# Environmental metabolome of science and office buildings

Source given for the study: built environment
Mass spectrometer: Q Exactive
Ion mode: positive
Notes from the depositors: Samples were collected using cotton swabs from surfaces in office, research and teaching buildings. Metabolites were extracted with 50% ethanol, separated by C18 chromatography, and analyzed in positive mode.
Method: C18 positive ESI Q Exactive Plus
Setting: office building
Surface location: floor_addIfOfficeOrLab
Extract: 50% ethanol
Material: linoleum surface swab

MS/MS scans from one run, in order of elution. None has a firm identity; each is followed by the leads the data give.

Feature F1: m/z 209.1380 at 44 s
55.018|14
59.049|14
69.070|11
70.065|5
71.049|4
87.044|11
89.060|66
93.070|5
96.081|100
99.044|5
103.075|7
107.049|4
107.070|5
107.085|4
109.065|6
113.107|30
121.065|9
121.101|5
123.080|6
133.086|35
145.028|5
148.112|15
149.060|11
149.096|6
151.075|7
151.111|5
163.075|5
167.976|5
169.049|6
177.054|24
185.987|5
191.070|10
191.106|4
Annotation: Likely formula C9H20O5 ([M+H]+, ion C9H21O5+).

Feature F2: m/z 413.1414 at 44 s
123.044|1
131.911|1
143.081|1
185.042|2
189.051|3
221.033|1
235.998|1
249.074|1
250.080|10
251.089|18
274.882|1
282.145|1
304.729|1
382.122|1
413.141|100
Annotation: Tentatively COc1cc(CC(O)CO)cc(OC)c1OC1OC(CO)C(O)C(O)C1O or a related isomer (C17H26O10, [M+Na]+).
Candidates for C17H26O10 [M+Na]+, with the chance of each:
  COc1cc(CC(O)CO)cc(OC)c1OC1OC(CO)C(O)C(O)C1O 60%
  not listed 40%
Peak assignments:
  m/z 123.044 C7H7O2+
  m/z 185.042 C6H10NaO5+
  m/z 189.051 C9H10NaO3+
  m/z 249.074 C11H14NaO5+
  m/z 250.080 C11H15NaO5+•
  m/z 251.089 C11H16NaO5+
  m/z 413.141 C17H26NaO10+ (precursor)

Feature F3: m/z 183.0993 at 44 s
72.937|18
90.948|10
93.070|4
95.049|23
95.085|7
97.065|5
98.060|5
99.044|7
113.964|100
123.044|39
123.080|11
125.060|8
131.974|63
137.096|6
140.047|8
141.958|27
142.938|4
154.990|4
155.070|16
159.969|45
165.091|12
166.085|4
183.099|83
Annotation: Tentative composition C6H11N6O+. A better scan would help confirm this. Much of the strong signal is not assigned to this ion.

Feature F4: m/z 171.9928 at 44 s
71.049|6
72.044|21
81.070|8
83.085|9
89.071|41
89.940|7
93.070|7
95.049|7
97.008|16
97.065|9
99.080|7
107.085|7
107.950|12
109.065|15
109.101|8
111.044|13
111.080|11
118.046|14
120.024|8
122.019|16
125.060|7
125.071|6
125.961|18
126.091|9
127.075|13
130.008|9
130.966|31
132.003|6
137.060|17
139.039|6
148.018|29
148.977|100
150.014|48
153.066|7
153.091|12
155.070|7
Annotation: Likely inorganic or metal-containing ion. A better scan would help confirm this.

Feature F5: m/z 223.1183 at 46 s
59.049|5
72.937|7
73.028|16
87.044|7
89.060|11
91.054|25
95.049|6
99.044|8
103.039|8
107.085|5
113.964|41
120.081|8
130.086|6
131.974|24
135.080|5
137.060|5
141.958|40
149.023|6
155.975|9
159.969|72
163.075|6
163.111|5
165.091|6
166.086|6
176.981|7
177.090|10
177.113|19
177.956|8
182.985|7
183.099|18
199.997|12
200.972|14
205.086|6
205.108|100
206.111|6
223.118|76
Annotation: Tentative composition C9H19O6+. A better scan would help confirm this.

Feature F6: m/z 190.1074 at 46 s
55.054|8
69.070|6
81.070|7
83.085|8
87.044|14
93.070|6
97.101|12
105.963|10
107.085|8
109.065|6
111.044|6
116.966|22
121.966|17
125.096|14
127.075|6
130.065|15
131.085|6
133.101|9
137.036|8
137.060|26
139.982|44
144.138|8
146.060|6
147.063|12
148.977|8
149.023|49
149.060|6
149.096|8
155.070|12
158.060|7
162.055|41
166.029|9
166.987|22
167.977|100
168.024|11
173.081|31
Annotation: Likely formula C8H12O4 ([M+NH4]+, ion C8H16NO4+). Much of the strong signal is not assigned to this ion.

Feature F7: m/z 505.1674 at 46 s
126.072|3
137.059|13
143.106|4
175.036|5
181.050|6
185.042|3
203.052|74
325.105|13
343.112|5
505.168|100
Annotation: Tentatively Hovetrichoside A, COc1cc(C(CO)C(OC2OC(CO)C(O)C(O)C2O)c2ccc(O)c(OC)c2)ccc1O or a related isomer (C23H30O11, [M+Na]+). Likely class: Stilbenes.
Candidates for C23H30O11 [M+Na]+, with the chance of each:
  Hovetrichoside A, COc1cc(C(CO)C(OC2OC(CO)C(O)C(O)C2O)c2ccc(O)c(OC)c2)ccc1O 60%
  not listed 40%
Peak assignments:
  m/z 137.059 C8H9O2+
  m/z 143.106 C8H15O2+
  m/z 175.036 C8H8NaO3+
  m/z 181.050 C9H9O4+
  m/z 185.042 C6H10NaO5+
  m/z 203.052 C6H12NaO6+
  m/z 325.105 C17H18NaO5+
  m/z 505.168 C23H30NaO11+ (precursor)

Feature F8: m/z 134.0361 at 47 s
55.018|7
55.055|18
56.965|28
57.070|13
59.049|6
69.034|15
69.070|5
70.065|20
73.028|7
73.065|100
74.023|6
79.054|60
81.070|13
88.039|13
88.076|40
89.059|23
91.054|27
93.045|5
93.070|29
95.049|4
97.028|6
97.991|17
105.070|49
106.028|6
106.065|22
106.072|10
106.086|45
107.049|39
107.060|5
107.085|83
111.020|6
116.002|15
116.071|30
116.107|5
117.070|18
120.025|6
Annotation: Small ions: 73.065 C4H9O+, 70.065 C4H8N+, 69.070 C5H9+, 69.034 C4H5O+, 59.049 C3H7O+, 57.070 C4H9+, 55.055 C4H7+, 55.018 C3H3O+. No formula scored well. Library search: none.

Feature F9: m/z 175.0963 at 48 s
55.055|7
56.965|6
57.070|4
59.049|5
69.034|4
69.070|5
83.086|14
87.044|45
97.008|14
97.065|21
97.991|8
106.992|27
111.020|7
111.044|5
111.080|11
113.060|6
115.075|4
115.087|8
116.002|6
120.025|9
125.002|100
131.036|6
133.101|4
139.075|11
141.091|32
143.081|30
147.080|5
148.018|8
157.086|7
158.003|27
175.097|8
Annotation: Likely formula C8H14O4 ([M+H]+, ion C8H15O4+). Much of the strong signal is not assigned to this ion.

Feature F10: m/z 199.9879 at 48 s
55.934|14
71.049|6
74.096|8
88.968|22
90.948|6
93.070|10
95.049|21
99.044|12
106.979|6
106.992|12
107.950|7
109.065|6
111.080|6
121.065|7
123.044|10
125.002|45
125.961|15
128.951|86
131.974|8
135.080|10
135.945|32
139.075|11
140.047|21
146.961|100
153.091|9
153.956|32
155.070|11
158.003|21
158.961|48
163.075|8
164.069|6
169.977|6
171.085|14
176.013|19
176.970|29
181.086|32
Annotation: Probably not a sample metabolite as such: iron adduct ion, FeC5H8N2O3+.

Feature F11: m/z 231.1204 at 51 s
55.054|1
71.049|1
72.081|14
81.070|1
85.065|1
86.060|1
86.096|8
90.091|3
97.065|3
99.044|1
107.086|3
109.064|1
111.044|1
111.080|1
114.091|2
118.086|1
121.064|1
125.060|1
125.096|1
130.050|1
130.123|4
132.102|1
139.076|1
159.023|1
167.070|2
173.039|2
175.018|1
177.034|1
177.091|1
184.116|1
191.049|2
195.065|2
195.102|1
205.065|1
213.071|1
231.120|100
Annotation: Small ions: 114.091 C6H12NO+, 109.064 C7H9O+, 107.086 C8H11+, 90.091 C4H12NO+, 86.096 C5H12N+, 86.060 C4H8NO+, 81.070 C6H9+, 72.081 C4H10N+, 55.054 C4H7+. No formula scored well. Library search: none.

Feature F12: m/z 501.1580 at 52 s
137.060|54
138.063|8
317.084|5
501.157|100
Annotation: Tentatively Kelampayoside A, COc1cc(OC2OC(COC3OCC(O)(CO)C3O)C(O)C(O)C2O)cc(OC)c1OC or a related isomer (C20H30O13, [M+Na]+).
Candidates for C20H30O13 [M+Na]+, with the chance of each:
  Kelampayoside A, COc1cc(OC2OC(COC3OCC(O)(CO)C3O)C(O)C(O)C2O)cc(OC)c1OC 10%
  COc1cc(OC2OC(COC3OCC(O)C(O)C3O)C(O)C(O)C2O)cc(OC)c1OC 5%
  not listed 85%
Peak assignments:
  m/z 137.060 C8H9O2+
  m/z 317.084 C11H18NaO9+
  m/z 501.157 C20H30NaO13+ (precursor)

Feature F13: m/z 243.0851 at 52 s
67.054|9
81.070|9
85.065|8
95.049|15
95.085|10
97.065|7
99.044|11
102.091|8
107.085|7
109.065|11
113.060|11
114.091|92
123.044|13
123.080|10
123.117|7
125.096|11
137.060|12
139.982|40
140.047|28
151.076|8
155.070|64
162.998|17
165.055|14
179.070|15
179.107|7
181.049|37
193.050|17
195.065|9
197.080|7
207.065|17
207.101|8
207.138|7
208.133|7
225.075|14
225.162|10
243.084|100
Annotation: Losses from the precursor: H2O to 225.075, 2 H2O to 207.065, CH2O2 + H2O to 179.070. Small ions: 155.070 C8H11O3+, 151.076 C9H11O2+, 137.060 C8H9O2+, 125.096 C8H13O+, 123.080 C8H11O+, 123.044 C7H7O2+, 113.060 C6H9O2+, 109.065 C7H9O+, 107.085 C8H11+, 99.044 C5H7O2+, 97.065 C6H9O+, 95.085 C7H11+, 95.049 C6H7O+, 85.065 C5H9O+, 81.070 C6H9+, 67.054 C5H7+. No formula scored well. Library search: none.

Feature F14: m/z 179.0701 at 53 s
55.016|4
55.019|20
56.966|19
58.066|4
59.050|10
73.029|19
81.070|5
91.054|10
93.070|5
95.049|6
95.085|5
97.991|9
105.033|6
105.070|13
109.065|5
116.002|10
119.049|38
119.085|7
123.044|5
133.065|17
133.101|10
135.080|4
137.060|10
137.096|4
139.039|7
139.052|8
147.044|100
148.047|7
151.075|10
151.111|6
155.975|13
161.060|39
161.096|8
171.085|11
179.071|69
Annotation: Tentatively Coniferyl aldehyde, COc1cc(C=CC=O)ccc1O or a related isomer (C10H10O3, [M+H]+).
Candidates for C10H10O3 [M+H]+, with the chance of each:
  Coniferyl aldehyde, COc1cc(C=CC=O)ccc1O 26%
  3-(3-hydroxy-4-methoxyphenyl)prop-2-enal, COc1ccc(C=CC=O)cc1O 15%
  Methyl 4-hydroxycinnamate, COC(=O)C=Cc1ccc(O)cc1 15%
  not listed 44%
Peak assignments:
  m/z 73.029 C3H5O2+
  m/z 81.070 C6H9+ loss of C4H2O3
  m/z 91.054 C7H7+ loss of C3H4O3
  m/z 93.070 C7H9+ loss of C3H2O3
  m/z 95.049 C6H7O+ loss of C4H4O2
  m/z 95.085 C7H11+ loss of C3O3
  m/z 105.033 C7H5O+ loss of C3H6O2
  m/z 105.070 C8H9+ loss of C2H2O3
  m/z 109.065 C7H9O+ loss of C3H2O2
  m/z 119.049 C8H7O+ loss of C2H4O2
  m/z 123.044 C7H7O2+ loss of C3H4O
  m/z 133.065 C9H9O+ loss of CH2O2
  m/z 135.080 C9H11O+ loss of CO2
  m/z 137.060 C8H9O2+ loss of C2H2O
  m/z 139.039 C7H7O3+ loss of C3H4
  m/z 147.044 C9H7O2+ loss of CH4O
  m/z 151.075 C9H11O2+ loss of CO
  m/z 161.060 C10H9O2+ loss of H2O
  m/z 179.071 C10H11O3+ (precursor)

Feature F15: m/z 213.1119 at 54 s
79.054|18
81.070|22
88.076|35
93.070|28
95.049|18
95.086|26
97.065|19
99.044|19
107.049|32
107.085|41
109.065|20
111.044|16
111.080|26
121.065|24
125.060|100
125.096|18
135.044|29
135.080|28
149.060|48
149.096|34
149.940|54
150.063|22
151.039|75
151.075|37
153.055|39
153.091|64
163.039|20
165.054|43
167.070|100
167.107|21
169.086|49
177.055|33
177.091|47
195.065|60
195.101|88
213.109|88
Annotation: Losses from the precursor: H2O to 195.101, 2 H2O to 177.091, C2H6O to 167.070, C2H4O2 to 153.091. Small ions: 169.086 C9H13O3+, 167.107 C10H15O2+, 153.091 C9H13O2+, 153.055 C8H9O3+, 151.075 C9H11O2+, 149.096 C10H13O+, 135.080 C9H11O+, 125.096 C8H13O+, 125.060 C7H9O2+, 121.065 C8H9O+, 111.080 C7H11O+, 111.044 C6H7O2+, 109.065 C7H9O+, 107.085 C8H11+, 107.049 C7H7O+, 99.044 C5H7O2+, 97.065 C6H9O+, 95.086 C7H11+, 95.049 C6H7O+, 93.070 C7H9+, 88.076 C4H10NO+, 81.070 C6H9+, 79.054 C6H7+. No formula scored well. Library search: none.
